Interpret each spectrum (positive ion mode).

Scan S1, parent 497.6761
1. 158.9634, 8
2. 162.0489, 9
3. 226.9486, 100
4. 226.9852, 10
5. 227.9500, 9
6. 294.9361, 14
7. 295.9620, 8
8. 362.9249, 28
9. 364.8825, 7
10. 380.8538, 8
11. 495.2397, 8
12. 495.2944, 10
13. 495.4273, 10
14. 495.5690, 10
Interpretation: Likely inorganic or metal-containing ion. Eluted at 575 s.

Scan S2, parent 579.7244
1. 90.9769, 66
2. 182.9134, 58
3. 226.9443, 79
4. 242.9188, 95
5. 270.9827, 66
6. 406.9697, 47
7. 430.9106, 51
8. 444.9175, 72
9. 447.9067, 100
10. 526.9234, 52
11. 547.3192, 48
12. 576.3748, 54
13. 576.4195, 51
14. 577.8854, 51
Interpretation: Likely inorganic or metal-containing ion. Eluted at 574 s.

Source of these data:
Organism or sample type: Homo sapiens
Mass spectrometer: maXis
Sample metadata: clinical group: healthy; method: electrospray ionization (positive), C18 reverse phase, maXis Impact; extract: ethanol-water (1:1); material: skin swab
Data set: 3D molecular analysis of skin surface -man -Woman. MS/MS Data
